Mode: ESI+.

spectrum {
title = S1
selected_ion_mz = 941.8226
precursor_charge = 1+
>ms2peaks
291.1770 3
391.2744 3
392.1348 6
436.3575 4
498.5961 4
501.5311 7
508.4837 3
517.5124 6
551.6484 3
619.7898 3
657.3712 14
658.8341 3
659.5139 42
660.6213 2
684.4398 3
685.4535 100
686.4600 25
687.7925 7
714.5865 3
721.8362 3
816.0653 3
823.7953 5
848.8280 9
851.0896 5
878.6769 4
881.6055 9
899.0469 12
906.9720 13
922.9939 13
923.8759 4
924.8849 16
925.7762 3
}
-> Ion formula probably C59H109N2O6+. Another ion of the same compound would help confirm this. RT 71.4 min.

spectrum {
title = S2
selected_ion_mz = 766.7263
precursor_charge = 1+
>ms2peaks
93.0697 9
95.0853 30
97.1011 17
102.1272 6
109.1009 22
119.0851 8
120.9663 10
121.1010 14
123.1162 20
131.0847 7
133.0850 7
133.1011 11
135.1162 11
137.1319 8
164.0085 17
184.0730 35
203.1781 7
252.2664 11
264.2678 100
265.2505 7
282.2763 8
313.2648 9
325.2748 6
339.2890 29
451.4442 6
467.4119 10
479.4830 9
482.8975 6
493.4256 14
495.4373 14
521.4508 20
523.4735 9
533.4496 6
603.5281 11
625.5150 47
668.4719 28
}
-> Low-mass fragments fit 137.1319 C10H17+, 135.1162 C10H15+, 133.1011 C10H13+, 131.0847 C10H11+, 123.1162 C9H15+, 121.1010 C9H13+, 119.0851 C9H11+, 109.1009 C8H13+, 102.1272 C6H16N+, 97.1011 C7H13+, 95.0853 C7H11+, 93.0697 C7H9+. RT 69.0 min.

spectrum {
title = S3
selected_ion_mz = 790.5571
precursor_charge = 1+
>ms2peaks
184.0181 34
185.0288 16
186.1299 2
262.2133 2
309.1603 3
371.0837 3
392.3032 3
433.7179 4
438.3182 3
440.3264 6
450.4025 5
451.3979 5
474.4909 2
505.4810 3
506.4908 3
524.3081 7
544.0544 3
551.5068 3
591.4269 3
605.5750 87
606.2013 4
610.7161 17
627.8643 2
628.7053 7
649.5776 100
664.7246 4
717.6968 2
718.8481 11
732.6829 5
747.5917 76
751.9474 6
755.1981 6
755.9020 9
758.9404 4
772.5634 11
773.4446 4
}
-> Ion formula probably C42H81NO10P+. Likely class: Glycerophospholipids. (p = 0.56). RT 67.4 min.
Fragment ions: 649.5776 = C41H77O5+ | 440.3264 = C25H47NO3P+

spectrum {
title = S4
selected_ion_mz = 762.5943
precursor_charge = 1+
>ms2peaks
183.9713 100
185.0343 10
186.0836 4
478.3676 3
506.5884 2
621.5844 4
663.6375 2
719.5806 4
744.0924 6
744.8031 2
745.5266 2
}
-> Ion formula probably C42H85NO8P+. A better scan would help confirm this. Much of the strong signal is not assigned to this ion. RT 70.4 min.

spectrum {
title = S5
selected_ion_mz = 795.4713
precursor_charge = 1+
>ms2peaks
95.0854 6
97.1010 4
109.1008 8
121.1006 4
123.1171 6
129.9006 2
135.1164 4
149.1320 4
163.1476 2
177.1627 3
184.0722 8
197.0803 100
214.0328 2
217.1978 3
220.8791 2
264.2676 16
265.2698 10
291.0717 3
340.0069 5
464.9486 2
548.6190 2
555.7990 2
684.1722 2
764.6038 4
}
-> Low-mass fragments fit 123.1171 C9H15+, 109.1008 C8H13+, 95.0854 C7H11+. RT 66.7 min.

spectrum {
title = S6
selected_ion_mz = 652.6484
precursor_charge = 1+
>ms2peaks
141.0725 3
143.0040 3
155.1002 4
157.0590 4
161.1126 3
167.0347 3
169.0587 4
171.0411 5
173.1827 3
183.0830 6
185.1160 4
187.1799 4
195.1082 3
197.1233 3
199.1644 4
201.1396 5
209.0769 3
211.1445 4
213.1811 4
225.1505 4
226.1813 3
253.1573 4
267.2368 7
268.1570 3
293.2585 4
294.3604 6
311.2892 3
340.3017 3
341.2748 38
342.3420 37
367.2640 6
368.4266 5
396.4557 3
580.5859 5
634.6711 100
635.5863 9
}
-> Ion formula probably C42H84NO3+. What was isolated is the M+2 isotope of that ion. RT 65.7 min.

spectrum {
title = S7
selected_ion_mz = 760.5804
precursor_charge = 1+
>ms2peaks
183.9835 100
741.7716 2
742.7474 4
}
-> Composition C42H83NO8P+; not identified further. A better scan would help confirm this. Much of the strong signal is not assigned to this ion. RT 72.7 min.

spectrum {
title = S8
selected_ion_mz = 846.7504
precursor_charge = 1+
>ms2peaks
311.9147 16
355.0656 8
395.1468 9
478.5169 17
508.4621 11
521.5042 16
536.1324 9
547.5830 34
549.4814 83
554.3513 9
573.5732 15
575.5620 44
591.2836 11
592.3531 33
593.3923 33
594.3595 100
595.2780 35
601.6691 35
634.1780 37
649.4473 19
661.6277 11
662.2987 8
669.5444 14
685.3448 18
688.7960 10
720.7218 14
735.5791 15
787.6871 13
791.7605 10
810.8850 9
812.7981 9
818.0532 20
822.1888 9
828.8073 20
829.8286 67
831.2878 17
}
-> Ion formula probably C53H100NO6+. RT 69.9 min.

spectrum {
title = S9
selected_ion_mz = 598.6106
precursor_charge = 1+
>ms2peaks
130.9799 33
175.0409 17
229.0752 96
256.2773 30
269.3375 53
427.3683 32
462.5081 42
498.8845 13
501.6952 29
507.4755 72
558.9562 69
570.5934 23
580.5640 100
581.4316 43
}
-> Ion formula probably C38H80NO3+. Another ion of the same compound would help confirm this. RT 69.0 min.

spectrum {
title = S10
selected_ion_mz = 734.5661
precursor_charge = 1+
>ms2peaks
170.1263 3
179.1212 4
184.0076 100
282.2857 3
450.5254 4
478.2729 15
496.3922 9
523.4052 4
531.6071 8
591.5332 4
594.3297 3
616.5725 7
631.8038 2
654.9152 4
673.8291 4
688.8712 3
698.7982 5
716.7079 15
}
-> Ion formula probably C40H81NO8P+. A better scan would help confirm this. RT 73.7 min.

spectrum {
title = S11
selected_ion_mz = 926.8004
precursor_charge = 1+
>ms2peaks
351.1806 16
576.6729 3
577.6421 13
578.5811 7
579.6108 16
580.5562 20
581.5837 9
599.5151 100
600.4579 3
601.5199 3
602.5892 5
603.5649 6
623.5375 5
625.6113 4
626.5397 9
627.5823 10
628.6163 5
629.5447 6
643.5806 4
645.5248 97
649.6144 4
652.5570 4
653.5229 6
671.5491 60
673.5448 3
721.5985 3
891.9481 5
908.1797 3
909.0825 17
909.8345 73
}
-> Ion formula probably C59H106NO6+. What was isolated is the M+2 isotope of that ion. RT 70.4 min.

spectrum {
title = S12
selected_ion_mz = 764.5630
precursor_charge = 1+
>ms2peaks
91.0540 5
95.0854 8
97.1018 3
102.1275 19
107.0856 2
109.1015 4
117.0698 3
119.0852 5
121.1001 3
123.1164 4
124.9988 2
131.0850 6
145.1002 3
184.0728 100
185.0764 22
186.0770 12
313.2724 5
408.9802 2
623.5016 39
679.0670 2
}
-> Low-mass fragments fit 131.0850 C10H11+, 102.1275 C6H16N+, 95.0854 C7H11+, 91.0540 C7H7+. RT 76.2 min.

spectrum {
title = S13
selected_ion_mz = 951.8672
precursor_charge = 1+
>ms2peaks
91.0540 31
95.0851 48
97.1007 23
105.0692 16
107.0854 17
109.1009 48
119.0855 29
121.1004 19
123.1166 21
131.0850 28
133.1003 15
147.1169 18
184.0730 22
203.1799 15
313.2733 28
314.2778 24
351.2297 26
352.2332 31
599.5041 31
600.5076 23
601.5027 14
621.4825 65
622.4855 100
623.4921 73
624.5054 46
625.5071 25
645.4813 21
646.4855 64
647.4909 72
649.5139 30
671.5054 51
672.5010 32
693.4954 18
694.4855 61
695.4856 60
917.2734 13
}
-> Low-mass fragments fit 147.1169 C11H15+, 133.1003 C10H13+, 131.0850 C10H11+, 123.1166 C9H15+, 121.1004 C9H13+, 119.0855 C9H11+, 109.1009 C8H13+, 107.0854 C8H11+, 105.0692 C8H9+, 97.1007 C7H13+, 95.0851 C7H11+, 91.0540 C7H7+. Often a marker: 91.0540 (benzyl or tropylium); isomers are possible. RT 69.3 min.

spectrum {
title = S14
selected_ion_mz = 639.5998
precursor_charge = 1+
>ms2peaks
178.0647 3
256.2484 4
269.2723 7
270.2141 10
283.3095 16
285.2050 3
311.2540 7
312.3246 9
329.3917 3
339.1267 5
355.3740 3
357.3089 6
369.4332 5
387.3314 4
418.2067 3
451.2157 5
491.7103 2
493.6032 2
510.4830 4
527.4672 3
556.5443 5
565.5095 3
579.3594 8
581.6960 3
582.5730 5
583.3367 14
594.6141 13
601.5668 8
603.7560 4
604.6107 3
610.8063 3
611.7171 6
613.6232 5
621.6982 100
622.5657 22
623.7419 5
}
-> Ion formula probably C39H79N2O4+. Another ion of the same compound would help confirm this. RT 67.2 min.

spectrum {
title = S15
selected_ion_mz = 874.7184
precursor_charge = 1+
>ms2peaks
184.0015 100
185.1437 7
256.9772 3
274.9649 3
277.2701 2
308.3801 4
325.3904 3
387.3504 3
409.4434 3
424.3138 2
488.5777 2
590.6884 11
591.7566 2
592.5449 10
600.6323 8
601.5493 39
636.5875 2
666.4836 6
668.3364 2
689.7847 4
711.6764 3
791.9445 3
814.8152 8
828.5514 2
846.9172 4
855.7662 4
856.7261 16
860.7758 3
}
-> Ion formula probably C50H99NO8P+. What was isolated is the M+2 isotope of that ion. RT 66.4 min.

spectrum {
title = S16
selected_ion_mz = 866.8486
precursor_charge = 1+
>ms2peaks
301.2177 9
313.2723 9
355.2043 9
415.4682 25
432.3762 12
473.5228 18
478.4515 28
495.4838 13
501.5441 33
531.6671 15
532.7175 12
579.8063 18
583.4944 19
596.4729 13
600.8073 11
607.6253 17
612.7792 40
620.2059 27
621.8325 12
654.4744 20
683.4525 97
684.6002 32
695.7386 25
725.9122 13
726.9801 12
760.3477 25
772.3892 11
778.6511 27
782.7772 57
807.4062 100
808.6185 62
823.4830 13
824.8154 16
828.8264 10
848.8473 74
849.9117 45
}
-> Ion formula probably C55H112NO5+. RT 73.9 min.

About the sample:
Organism: Mus musculus
MS platform: LTQ Orbitrap Velos
Preparation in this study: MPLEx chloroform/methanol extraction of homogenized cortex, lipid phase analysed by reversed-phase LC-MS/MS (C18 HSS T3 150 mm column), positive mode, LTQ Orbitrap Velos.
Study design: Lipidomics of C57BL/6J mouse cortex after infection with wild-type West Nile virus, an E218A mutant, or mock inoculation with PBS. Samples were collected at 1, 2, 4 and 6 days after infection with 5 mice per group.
Extract: MPLEx chloroform/methanol, lipid phase
Strain: C57BL/6J
Material: brain cortex
Time: 6 days
Treatment: wild-type West Nile virus
Method: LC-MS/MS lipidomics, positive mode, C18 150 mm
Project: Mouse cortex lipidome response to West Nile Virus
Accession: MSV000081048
